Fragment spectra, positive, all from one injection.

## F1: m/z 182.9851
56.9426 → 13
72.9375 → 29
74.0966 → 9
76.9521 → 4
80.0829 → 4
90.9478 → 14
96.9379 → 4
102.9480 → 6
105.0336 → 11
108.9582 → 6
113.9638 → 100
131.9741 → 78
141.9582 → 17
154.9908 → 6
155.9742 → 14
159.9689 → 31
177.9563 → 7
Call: Reads as inorganic or metal-containing ion. Confidence 0.80. It comes off at 5.9 min.

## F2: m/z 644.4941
51.8992 → 4
68.0846 → 4
87.0446 → 8 = C4H7O2+
89.0600 → 100 = C4H9O2+
107.0706 → 4 = C4H11O3+
133.0859 → 53 = C6H13O3+
177.1119 → 12 = C8H17O4+
224.8466 → 5
224.8676 → 9
630.8183 → 4
Call: Ion C32H70NO11+, likely [M+NH4]+ of C32H66O11; structure open. Likely class: Organooxygen compounds. Confidence 0.87. It comes off at 5.9 min.
Structure candidates for C32H66O11 [M+NH4]+, most likely first: CCCCCCCCCCCCOCCOCCOCCOCCOCCOCCOCCOCCOCCOCCO 37%; CC(C)CC(C)CC(CC(C)C)OCCOCCOCCOCCOCCOCCOCCOCCOCCOCCO 6%; CCCCCCCCCCC(C)OCCOCCOCCOCCOCCOCCOCCOCCOCCOCCO (in silico) 4%; none of these 53%

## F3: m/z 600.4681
57.0705 → 2
65.9221 → 2
87.0444 → 5 = C4H7O2+
89.0601 → 100 = C4H9O2+
107.0705 → 4
131.0706 → 2
133.0859 → 48 = C6H13O3+
177.1113 → 10 = C8H17O4+
217.9398 → 24
303.3405 → 3
405.2516 → 2
415.2481 → 2
537.6117 → 2
543.8234 → 2
Call: [M+NH4]+ of C30H62O10; probably Polidocanol, CCCCCCCCCCCCOCCOCCOCCOCCOCCOCCOCCOCCOCCO or a near isomer. Likely class: Organooxygen compounds. Confidence 0.84. It comes off at 5.9 min.
Structure candidates for C30H62O10 [M+NH4]+, most likely first: Polidocanol, CCCCCCCCCCCCOCCOCCOCCOCCOCCOCCOCCOCCOCCO 84%; none of these 16%

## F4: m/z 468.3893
73.0291 → 2
80.9483 → 3
85.1019 → 2
89.0601 → 100
107.0703 → 4
133.0859 → 41
177.1114 → 10
217.8736 → 11
217.9008 → 9
239.1485 → 3
283.1744 → 9 = C12H27O7+
303.3388 → 3
Call: Ion C24H54NO7+, likely [M+NH4]+ of C24H50O7; structure open. Likely class: Organooxygen compounds. Confidence 0.87. It comes off at 5.9 min.
Structure candidates for C24H50O7 [M+NH4]+, most likely first: Hexaethylene glycol monododecyl ether, CCCCCCCCCCCCOCCOCCOCCOCCOCCOCCO 15%; CCCCCCCCCCC(C)OCCOCCOCCOCCOCCOCCO (in silico) 5%; CCCCCCCC(CCCC)OCCOCCOCCOCCOCCOCCO 4%; none of these 76%

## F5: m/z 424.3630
57.0703 → 3
71.0860 → 1
74.0971 → 2
89.0601 → 100
107.0703 → 3
133.0858 → 51
151.0968 → 6 = C6H15O4+
177.1117 → 8
195.1225 → 4 = C8H19O5+
225.1158 → 2
239.1489 → 22 = C10H23O6+
Call: [M+NH4]+ of C22H46O6; probably Laureth-5, CCCCCCCCCCCCOCCOCCOCCOCCOCCO or a near isomer. Likely class: Organooxygen compounds. Confidence 0.77. It comes off at 5.9 min.
Structure candidates for C22H46O6 [M+NH4]+, most likely first: Laureth-5, CCCCCCCCCCCCOCCOCCOCCOCCOCCO 49%; CCCCCCCCCCC(C)OCCOCCOCCOCCOCCO 17%; CCCCCCCCCC(CC)OCCOCCOCCOCCOCCO 9%; CCCCCCCC(CCCC)OCCOCCOCCOCCOCCO 4%; none of these 21%

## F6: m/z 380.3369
57.0705 → 4
74.0968 → 4
76.0436 → 2
89.0601 → 100
107.0702 → 7 = C4H11O3+
133.0859 → 35
151.0965 → 5 = C6H15O4+
166.0816 → 2
177.1119 → 7
185.8628 → 2
195.1225 → 42 = C8H19O5+
219.7960 → 18
282.7668 → 2
351.1267 → 2
Call: Tentatively 3,6,9,12-Tetraoxatetracosan-1-ol, CCCCCCCCCCCCOCCOCCOCCOCCO or a related isomer (C20H42O5, [M+NH4]+). Confidence 0.68. It comes off at 5.9 min.
Structure candidates for C20H42O5 [M+NH4]+, most likely first: 3,6,9,12-Tetraoxatetracosan-1-ol, CCCCCCCCCCCCOCCOCCOCCOCCO 68%; 2-[2-[2-(2-dodecan-2-yloxyethoxy)ethoxy]ethoxy]ethanol, CCCCCCCCCCC(C)OCCOCCOCCOCCO 9%; 2-[2-[2-(2-dodecan-3-yloxyethoxy)ethoxy]ethoxy]ethanol, CCCCCCCCCC(CC)OCCOCCOCCOCCO 6%; none of these 17%

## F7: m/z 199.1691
55.0550 → 11 = C4H7+
57.0703 → 1
69.0704 → 100 = C5H9+
71.0494 → 5 = C4H7O+
72.0449 → 4
74.0970 → 52
80.9483 → 3
83.0859 → 8 = C6H11+
100.0760 → 15
111.1170 → 54 = C8H15+ (loss of C4H8O2)
Call: Ion C12H23O2+, likely [M+H]+ of C12H22O2; structure open. Confidence 0.88. It comes off at 6.0 min.

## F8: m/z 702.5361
61.9020 → 5
87.0446 → 12 = C4H7O2+
89.0601 → 100 = C4H9O2+
90.9774 → 7
133.0858 → 53 = C6H13O3+
134.8744 → 5
177.1116 → 12 = C8H17O4+
220.2396 → 20
220.2666 → 14
226.9504 → 6
307.8418 → 5
Call: Tentatively CCCCCCCCCCCCCOCCOCCOCCOCCOCCOCCOCCOCCOCCOCCOCCO or a related isomer (C35H72O12, [M+NH4]+). Likely class: Organooxygen compounds. Confidence 0.57. It comes off at 6.0 min.
Structure candidates for C35H72O12 [M+NH4]+, most likely first: CCCCCCCCCCCCCOCCOCCOCCOCCOCCOCCOCCOCCOCCOCCOCCO 57%; none of these 43%

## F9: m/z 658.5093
57.0704 → 3
71.0859 → 2
74.0968 → 2
87.0442 → 5 = C4H7O2+
89.0601 → 100 = C4H9O2+
117.0906 → 2
131.0701 → 2
133.0859 → 48 = C6H13O3+
175.0975 → 2
177.1123 → 9 = C8H17O4+
303.3240 → 2
335.9100 → 2
349.1725 → 2
374.0284 → 2
590.1891 → 2
Call: Ion C33H72NO11+, likely [M+NH4]+ of C33H68O11; structure open. Confidence 0.77. It comes off at 6.0 min.
Structure candidates for C33H68O11 [M+NH4]+, most likely first: C13-Alcohol-10-ethoxylate, CCCCCCCCCCCCCOCCOCCOCCOCCOCCOCCOCCOCCOCCOCCO 23%; CCCCCCCCCCCC(C)OCCOCCOCCOCCOCCOCCOCCOCCOCCOCCO 20%; CC(C)CCCCCCCCCCOCCOCCOCCOCCOCCOCCOCCOCCOCCOCCO 5%; none of these 52%

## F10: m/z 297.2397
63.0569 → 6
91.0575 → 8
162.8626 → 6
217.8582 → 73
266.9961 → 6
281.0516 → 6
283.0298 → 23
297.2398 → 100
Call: Composition C16H34NaO3+; not identified further. Another ion of the same compound would help confirm this. It comes off at 6.0 min.

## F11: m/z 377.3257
57.0706 → 3
71.0861 → 2
85.1020 → 1
89.0601 → 100
97.9672 → 1
107.0707 → 8 = C4H11O3+
113.9402 → 1
130.0867 → 2
133.0860 → 34
137.9565 → 1
151.0971 → 5 = C6H15O4+
177.1122 → 4
195.1224 → 18 = C8H19O5+
218.8291 → 9
227.2533 → 2
234.2123 → 1
349.0226 → 1
Call: Tentatively 2-[2-[2-(2-tridecoxyethoxy)ethoxy]ethoxy]ethanol, CCCCCCCCCCCCCOCCOCCOCCOCCO or a related isomer (C21H44O5, [M+H]+). Confidence 0.56. It comes off at 6.1 min.
Structure candidates for C21H44O5 [M+H]+, most likely first: 2-[2-[2-(2-tridecoxyethoxy)ethoxy]ethoxy]ethanol, CCCCCCCCCCCCCOCCOCCOCCOCCO 56%; none of these 44%

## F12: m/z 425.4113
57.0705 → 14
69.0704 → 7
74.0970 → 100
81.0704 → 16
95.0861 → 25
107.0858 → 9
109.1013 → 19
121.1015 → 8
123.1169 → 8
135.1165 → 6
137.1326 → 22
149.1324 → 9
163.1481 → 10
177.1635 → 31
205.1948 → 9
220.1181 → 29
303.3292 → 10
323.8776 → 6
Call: Low-mass fragments fit 163.1481 C12H19+, 149.1324 C11H17+, 137.1326 C10H17+, 135.1165 C10H15+, 123.1169 C9H15+, 121.1015 C9H13+, 109.1013 C8H13+, 107.0858 C8H11+, 95.0861 C7H11+, 81.0704 C6H9+, 74.0970 C4H12N+, 69.0704 C5H9+. No confident formula. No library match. It comes off at 6.1 min.

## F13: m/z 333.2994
57.0705 → 30 = C4H9+
71.0861 → 21 = C5H11+
80.9483 → 5
85.1016 → 12 = C6H13+
89.0601 → 100
91.1182 → 3
107.0707 → 4 = C4H11O3+
133.0856 → 7
149.0181 → 6
151.0964 → 17 = C6H15O4+
Call: Tentatively 2-[2-(2-tridecoxyethoxy)ethoxy]ethanol, CCCCCCCCCCCCCOCCOCCOCCO or a related isomer (C19H40O4, [M+H]+). Likely class: Organooxygen compounds. Confidence 0.64. It comes off at 6.1 min.
Structure candidates for C19H40O4 [M+H]+, most likely first: 2-[2-(2-tridecoxyethoxy)ethoxy]ethanol, CCCCCCCCCCCCCOCCOCCOCCO 64%; 2-[2-[2-(11-methyldodecoxy)ethoxy]ethoxy]ethanol, CC(C)CCCCCCCCCCOCCOCCOCCO 4%; none of these 32%

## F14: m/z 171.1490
55.0549 → 12 = C4H7+
72.0450 → 87 = C3H6NO+ (loss of C6H13N)
76.8910 → 3
83.0860 → 25 = C6H11+ (loss of C3H8N2O)
84.8770 → 3
89.0714 → 100 = C3H9N2O+ (loss of C6H10)
96.9579 → 3
100.1124 → 7 = C6H14N+ (loss of C3H5NO)
171.1491 → 90 = C9H19N2O+ precursor
Call: Ion C9H19N2O+, likely [M+H]+ of C9H18N2O; structure open. Confidence 0.90. It comes off at 6.1 min.
Structure candidates for C9H18N2O [M+H]+, most likely first: 3-Cyclohexyl-1,1-dimethylurea, CN(C)C(=O)NC1CCCCC1 28%; none of these 72%

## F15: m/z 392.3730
57.0705 → 10 = C4H9+
74.0970 → 100
80.9482 → 4
141.8987 → 2
163.7964 → 2
Call: Tentative composition C22H50NO4+. Likely class: Organooxygen compounds. This scan alone may not settle the call. Confidence 0.87. It comes off at 6.1 min.

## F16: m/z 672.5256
80.9483 → 8
87.0442 → 8 = C4H7O2+
89.0601 → 100 = C4H9O2+
133.0859 → 49 = C6H13O3+
177.1113 → 10 = C8H17O4+
216.9220 → 7
281.0657 → 3
366.8972 → 3
529.3184 → 3
Call: Ion C34H74NO11+, likely [M+NH4]+ of C34H70O11; structure open. Likely class: Organooxygen compounds. Confidence 0.89. It comes off at 6.1 min.
Structure candidates for C34H70O11 [M+NH4]+, most likely first: CCCCCCCCCCCCCCOCCOCCOCCOCCOCCOCCOCCOCCOCCOCCO 28%; CCCCCCCCCCCCC(C)OCCOCCOCCOCCOCCOCCOCCOCCOCCOCCO (in silico) 5%; none of these 67%

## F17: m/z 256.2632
55.0547 → 1 = C4H7+
57.0705 → 12 = C4H9+
69.0703 → 3 = C5H9+
71.0860 → 6 = C5H11+
74.0605 → 4 = C3H8NO+
80.9481 → 3
83.0861 → 1 = C6H11+
85.1014 → 2 = C6H13+
88.0761 → 18 = C4H10NO+
100.0760 → 1 = C5H10NO+
102.0916 → 10 = C5H12NO+
111.0136 → 1
112.0214 → 3
116.1070 → 3 = C6H14NO+
143.9936 → 10
218.0185 → 8
218.0449 → 3
256.2632 → 100 = C16H34NO+ precursor
Call: [M+H]+ of C16H33NO; probably Palmitamide, CCCCCCCCCCCCCCCC(N)=O or a near isomer. Likely class: Fatty Acyls. Confidence 0.83. It comes off at 6.2 min.
Structure candidates for C16H33NO [M+H]+, most likely first: Palmitamide, CCCCCCCCCCCCCCCC(N)=O 83%; none of these 17%

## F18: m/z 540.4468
57.0706 → 1
71.0861 → 2
73.0654 → 1
82.9452 → 1
87.0445 → 2
89.0601 → 100
107.0706 → 3
130.0858 → 1
133.0859 → 52
177.1120 → 11
221.1400 → 1
224.8830 → 2
239.1497 → 1
283.1768 → 2
327.2024 → 6 = C14H31O8+
Call: Tentatively CCCCCCCCCCCCCCOCCOCCOCCOCCOCCOCCOCCO or a related isomer (C28H58O8, [M+NH4]+). Likely class: Organooxygen compounds. Confidence 0.60. It comes off at 6.2 min.
Structure candidates for C28H58O8 [M+NH4]+, most likely first: CCCCCCCCCCCCCCOCCOCCOCCOCCOCCOCCOCCO 60%; none of these 40%

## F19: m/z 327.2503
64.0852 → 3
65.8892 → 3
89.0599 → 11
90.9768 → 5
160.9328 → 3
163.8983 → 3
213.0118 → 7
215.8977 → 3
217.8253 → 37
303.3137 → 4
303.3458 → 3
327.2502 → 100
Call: Composition C17H36NaO4+; not identified further. Another ion of the same compound would help confirm this. It comes off at 6.2 min.

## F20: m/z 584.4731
57.0704 → 2
71.0860 → 2
73.0652 → 1
74.0967 → 2
85.1015 → 1
87.0445 → 5 = C4H7O2+
89.0601 → 100 = C4H9O2+
107.0701 → 3
130.0863 → 1
133.0859 → 48 = C6H13O3+
177.1120 → 10 = C8H17O4+
217.8027 → 9
217.8287 → 1
221.1377 → 1
283.1752 → 1
303.3316 → 2
327.2023 → 1
371.2256 → 3
Call: Tentatively CCCCCCCCCCCCCCOCCOCCOCCOCCOCCOCCOCCOCCO or a related isomer (C30H62O9, [M+NH4]+). Confidence 0.59. It comes off at 6.2 min.
Structure candidates for C30H62O9 [M+NH4]+, most likely first: CCCCCCCCCCCCCCOCCOCCOCCOCCOCCOCCOCCOCCO 59%; none of these 41%

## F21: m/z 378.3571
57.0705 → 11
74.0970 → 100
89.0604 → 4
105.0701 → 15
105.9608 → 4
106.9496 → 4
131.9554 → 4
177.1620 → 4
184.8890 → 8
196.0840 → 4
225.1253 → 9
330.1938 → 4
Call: Low-mass fragments fit 105.0701 C8H9+, 74.0970 C4H12N+. No confident formula. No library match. It comes off at 6.2 min.

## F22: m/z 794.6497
58.0659 → 1
60.0814 → 8 = C3H10N+
73.0290 → 7 = C3H5O2+
86.0968 → 6 = C5H12N+
104.1072 → 100 = C5H14NO+
132.1018 → 22 = C6H14NO2+
178.1070 → 4
512.3947 → 2
794.6496 → 42 = C47H88NO8+ precursor
Call: Tentative composition C47H88NO8+. Confidence 0.67. It comes off at 6.2 min.

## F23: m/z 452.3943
57.0704 → 4
71.0859 → 6 = C5H11+
74.0967 → 9
80.9483 → 4
89.0601 → 100
133.0857 → 45
177.1118 → 9
181.1920 → 4
215.9974 → 4
239.1480 → 17
303.3396 → 5
362.3071 → 4
Call: [M+NH4]+ of C24H50O6; probably CCCCCCCCCCCCCCOCCOCCOCCOCCOCCO or a near isomer. Likely class: Organooxygen compounds. Confidence 0.73. It comes off at 6.2 min.
Structure candidates for C24H50O6 [M+NH4]+, most likely first: CCCCCCCCCCCCCCOCCOCCOCCOCCOCCO 73%; none of these 27%

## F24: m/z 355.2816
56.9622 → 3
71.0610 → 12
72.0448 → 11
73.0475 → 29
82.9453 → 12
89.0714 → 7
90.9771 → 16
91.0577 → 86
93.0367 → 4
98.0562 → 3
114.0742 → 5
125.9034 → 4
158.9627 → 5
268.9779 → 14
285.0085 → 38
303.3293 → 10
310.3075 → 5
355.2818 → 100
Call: Tentative composition C19H40NaO4+. Another ion of the same compound would help confirm this. Some main peaks are unassigned, so the spectrum may be mixed. It comes off at 6.2 min.

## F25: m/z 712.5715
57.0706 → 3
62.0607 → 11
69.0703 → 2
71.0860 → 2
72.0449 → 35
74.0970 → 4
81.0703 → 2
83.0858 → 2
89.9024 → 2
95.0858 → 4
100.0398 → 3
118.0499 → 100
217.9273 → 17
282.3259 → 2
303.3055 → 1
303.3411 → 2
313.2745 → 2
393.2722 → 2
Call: Tentative formulas, best first: C41H78NO8+ (score 0.86, explains 68%). If right, neutral C41H77NO8, [M+H]+. If C41H78NO8+: peaks explained: 118.0499 C4H8NO3+, 72.0449 C3H6NO+, 62.0607 C2H8NO+. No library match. It comes off at 6.3 min.

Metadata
Sample origin: Bacillus subtilis
Acquired on: Q Exactive HF
Study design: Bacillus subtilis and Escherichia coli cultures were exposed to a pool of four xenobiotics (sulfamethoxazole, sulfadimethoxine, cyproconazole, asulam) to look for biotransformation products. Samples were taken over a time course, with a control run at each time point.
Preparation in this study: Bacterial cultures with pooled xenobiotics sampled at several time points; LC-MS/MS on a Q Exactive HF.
Time: time point 0
Treatment: control (no xenobiotics)
Method: Q Exactive HF
Study: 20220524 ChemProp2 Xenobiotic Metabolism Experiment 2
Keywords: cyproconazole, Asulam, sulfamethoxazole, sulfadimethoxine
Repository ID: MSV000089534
